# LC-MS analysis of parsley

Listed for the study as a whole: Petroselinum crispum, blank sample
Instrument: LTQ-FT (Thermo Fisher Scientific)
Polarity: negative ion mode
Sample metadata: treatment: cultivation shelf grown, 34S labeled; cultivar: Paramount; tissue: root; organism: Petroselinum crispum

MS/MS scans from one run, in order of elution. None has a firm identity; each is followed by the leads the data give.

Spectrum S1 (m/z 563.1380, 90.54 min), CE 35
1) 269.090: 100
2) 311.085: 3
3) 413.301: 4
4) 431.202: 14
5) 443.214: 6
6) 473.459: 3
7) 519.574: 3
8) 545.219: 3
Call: Ion formula probably C26H27O14-. A better scan would help confirm this. The spectrum may be mixed.

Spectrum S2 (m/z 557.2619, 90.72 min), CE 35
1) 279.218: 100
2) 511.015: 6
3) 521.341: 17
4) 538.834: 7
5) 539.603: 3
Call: Ion formula probably C28H37N4O8-.

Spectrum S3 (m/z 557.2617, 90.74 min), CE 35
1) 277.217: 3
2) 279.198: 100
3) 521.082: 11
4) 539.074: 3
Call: Formula candidates: C28H37N4O8- (48% of fragment height). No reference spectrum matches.

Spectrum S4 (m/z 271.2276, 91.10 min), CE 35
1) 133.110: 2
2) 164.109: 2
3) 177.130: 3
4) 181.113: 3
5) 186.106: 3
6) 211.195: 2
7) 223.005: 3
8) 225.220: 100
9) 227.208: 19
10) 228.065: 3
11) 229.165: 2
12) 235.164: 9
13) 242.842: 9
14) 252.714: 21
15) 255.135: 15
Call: Ion formula probably C16H31O3-.

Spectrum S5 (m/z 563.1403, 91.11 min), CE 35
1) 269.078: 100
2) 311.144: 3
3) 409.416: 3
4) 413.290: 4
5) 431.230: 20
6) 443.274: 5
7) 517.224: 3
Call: Ion formula probably C26H27O14-. Much of the strong signal is not assigned to this ion. The spectrum may be mixed.

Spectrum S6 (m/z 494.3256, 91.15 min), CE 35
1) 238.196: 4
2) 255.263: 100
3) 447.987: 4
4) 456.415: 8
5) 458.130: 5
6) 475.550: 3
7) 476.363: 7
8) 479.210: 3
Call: Ion formula probably C24H49NO7P-. A better scan would help confirm this. Much of the strong signal is not assigned to this ion. The spectrum may be mixed.

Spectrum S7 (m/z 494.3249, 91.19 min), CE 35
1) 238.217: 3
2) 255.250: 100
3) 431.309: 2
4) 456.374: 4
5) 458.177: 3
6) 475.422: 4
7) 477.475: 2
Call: Ion formula probably C24H49NO7P-. Much of the strong signal is not assigned to this ion. The spectrum may be mixed.

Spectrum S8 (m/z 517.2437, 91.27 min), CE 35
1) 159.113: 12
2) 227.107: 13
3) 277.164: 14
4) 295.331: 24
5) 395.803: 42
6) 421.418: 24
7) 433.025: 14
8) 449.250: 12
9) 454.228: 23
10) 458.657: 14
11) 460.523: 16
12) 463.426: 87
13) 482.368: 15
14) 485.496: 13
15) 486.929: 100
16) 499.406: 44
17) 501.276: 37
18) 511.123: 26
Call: Ion formula probably C28H37O9-. Another ion of the same compound would help confirm this. Much of the strong signal is not assigned to this ion. The spectrum may be mixed.
